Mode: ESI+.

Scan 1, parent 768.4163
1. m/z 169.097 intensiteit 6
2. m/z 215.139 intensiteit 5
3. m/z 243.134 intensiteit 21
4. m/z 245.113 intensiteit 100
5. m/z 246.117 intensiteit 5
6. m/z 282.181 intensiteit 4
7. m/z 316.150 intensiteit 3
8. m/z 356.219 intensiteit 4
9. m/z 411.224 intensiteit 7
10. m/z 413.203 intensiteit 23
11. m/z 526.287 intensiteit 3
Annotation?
Tentative composition C35H58N7O12+. Estimated probability 0.71. It comes off at 2.9 min.
Peaks: 215.139 = C10H19N2O3+; 169.097 = C8H13N2O2+

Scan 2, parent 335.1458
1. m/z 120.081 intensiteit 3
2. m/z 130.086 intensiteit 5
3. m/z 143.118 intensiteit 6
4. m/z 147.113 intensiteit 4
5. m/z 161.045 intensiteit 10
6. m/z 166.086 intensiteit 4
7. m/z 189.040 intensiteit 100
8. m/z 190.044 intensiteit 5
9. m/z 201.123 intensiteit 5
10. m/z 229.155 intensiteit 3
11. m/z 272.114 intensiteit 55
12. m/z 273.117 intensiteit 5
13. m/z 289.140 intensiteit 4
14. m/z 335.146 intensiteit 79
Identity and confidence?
Likely Lipoyllysine, NC(CCCCNC(=O)CCCCC1CCSS1)C(=O)O (C14H26N2O3S2, [M+H]+). Estimated probability 0.71. It comes off at 3.0 min.
Peaks: 335.146 = precursor; 272.114 = C13H22NOS2+ (CH5NO2 lost); 201.123 = C9H17N2O3+ (piece *CCC(=O)NCCCCC(N)C(=O)O); 189.040 = C8H13OS2+ (piece *C(=O)CCCCC1CCSS1); 161.045 = C7H13S2+ (piece *CCCCC1CCSS1); 147.113 = C6H15N2O2+ (piece *NCCCCC(N)C(=O)O); 143.118 = C7H15N2O+; 130.086 = C6H12NO2+ (piece *CCCCC(N)C(=O)O)
Ranked candidates for C14H26N2O3S2 [M+H]+: Lipoyllysine, NC(CCCCNC(=O)CCCCC1CCSS1)C(=O)O: 0.71; other: 0.29

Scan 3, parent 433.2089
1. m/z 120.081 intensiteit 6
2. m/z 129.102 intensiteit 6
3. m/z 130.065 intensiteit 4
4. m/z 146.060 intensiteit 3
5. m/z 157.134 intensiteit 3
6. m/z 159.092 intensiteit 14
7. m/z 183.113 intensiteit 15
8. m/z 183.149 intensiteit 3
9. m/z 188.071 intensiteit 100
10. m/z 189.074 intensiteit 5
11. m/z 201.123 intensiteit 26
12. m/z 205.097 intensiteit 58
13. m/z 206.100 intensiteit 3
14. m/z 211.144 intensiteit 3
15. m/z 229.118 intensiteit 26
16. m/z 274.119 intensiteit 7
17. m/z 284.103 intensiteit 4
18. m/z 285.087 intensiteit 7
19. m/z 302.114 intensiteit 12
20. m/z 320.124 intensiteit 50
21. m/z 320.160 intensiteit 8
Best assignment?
Tentatively CC(C)CC(N)C(=O)NC(CC(=O)O)C(=O)NC(Cc1c[nH]c2ccccc12)C(=O)O or a related isomer (C21H28N4O6, [M+H]+). Likely class: Polypeptides. Estimated probability 0.52. It comes off at 2.9 min.
Peaks: 320.160 = C16H22N3O4+; 320.124 = C15H18N3O5+; 302.114 = C15H16N3O4+; 285.087 = C15H13N2O4+; 274.119 = C14H16N3O3+; 229.118 = C10H17N2O4+; 205.097 = C11H13N2O2+; 201.123 = C9H17N2O3+; 188.071 = C11H10NO2+; 183.113 = C9H15N2O2+; 159.092 = C10H11N2+; 129.102 = C6H13N2O+; 120.081 = C8H10N+

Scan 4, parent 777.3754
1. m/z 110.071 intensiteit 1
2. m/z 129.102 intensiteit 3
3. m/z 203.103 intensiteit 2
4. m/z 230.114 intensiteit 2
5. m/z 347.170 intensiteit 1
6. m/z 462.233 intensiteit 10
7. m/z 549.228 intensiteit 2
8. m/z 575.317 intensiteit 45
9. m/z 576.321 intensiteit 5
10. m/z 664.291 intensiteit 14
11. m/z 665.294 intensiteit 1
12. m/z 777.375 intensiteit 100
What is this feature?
Likely formula C33H54N8O12 ([M+Na]+, ion C33H54N8NaO12+). Another ion of the same compound would help confirm this. Estimated probability 0.79. It comes off at 2.9 min.
Peaks: 777.375 = precursor; 129.102 = C6H13N2O+

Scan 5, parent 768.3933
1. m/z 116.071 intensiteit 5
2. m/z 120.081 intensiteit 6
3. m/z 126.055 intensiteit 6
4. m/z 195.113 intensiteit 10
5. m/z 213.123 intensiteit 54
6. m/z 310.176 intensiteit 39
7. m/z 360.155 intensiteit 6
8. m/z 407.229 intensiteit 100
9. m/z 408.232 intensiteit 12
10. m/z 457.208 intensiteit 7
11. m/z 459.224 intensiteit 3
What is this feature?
Likely formula C38H53N7O10 ([M+H]+, ion C38H54N7O10+). Estimated probability 0.75. It comes off at 3.0 min.
Peaks: 213.123 = C10H17N2O3+; 195.113 = C10H15N2O2+; 126.055 = C6H8NO2+; 120.081 = C8H10N+; 116.071 = C5H10NO2+

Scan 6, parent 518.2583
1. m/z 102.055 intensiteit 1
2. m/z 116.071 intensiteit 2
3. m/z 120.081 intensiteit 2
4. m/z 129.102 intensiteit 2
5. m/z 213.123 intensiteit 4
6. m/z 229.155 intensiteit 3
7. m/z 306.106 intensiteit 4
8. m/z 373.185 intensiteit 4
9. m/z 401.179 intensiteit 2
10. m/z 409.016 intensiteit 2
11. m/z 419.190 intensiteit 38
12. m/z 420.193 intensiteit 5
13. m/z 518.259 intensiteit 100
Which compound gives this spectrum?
Likely formula C23H37N5O7 ([M+Na]+, ion C23H37N5NaO7+). Likely class: Polypeptides. Estimated probability 0.84. It comes off at 2.8 min.
Peaks: 518.259 = precursor; 401.179 = C18H26N4NaO5+; 306.106 = C12H17N3NaO5+; 229.155 = C11H21N2O3+; 213.123 = C10H17N2O3+; 129.102 = C6H13N2O+; 120.081 = C8H10N+; 116.071 = C5H10NO2+
Ranked candidates for C23H37N5O7 [M+Na]+: CC(C)CC(NC(=O)C1CCCN1C(=O)CNC(=O)C1CCC(=O)N1)C(=O)NC(C(=O)O)C(C)C (in silico): 0.06; CCC(C)C(NC(=O)C1CCCN1C(=O)CNC(=O)C1CCC(=O)N1)C(=O)NC(C(=O)O)C(C)C (in silico): 0.06; other: 0.88

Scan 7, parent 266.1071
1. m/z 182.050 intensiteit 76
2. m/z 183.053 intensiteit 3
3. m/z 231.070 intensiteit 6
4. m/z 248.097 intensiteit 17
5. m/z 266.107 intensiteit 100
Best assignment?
Likely CSc1nc(NCC=C(C)CO)c2[nH]cnc2n1 (C11H15N5OS, [M+H]+). Estimated probability 0.80. It comes off at 2.9 min.
Peaks: 266.107 = precursor; 248.097 = C11H14N5S+ (H2O lost); 231.070 = C11H11N4S+ (H2O + NH3 lost); 182.050 = C6H8N5S+ (piece *Nc1nc(SC)nc2nc[nH]c12)
Ranked candidates for C11H15N5OS [M+H]+: CSc1nc(NCC=C(C)CO)c2[nH]cnc2n1: 0.80; other: 0.20

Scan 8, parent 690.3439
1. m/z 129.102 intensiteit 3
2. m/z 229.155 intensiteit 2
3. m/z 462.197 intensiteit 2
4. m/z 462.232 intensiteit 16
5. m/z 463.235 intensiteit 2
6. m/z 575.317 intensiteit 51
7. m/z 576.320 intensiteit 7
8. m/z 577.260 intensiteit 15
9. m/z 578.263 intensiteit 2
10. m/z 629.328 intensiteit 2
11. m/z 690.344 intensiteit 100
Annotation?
Tentative composition C30H49N7NaO10+. Estimated probability 0.58. It comes off at 2.9 min.
Peaks: 690.344 = precursor; 629.328 = C29H46N6NaO8+ (CH3NO2 lost); 129.102 = C6H13N2O+

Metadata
Organism: Streptomyces sp.
Instrument: Q Exactive
Preparation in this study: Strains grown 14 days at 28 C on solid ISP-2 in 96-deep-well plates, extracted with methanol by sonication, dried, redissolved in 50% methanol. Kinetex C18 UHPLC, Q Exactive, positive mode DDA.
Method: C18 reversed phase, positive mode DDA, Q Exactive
Material: culture extract
Medium: ISP-2 agar
Extract: methanol
Time: 14 days
Project: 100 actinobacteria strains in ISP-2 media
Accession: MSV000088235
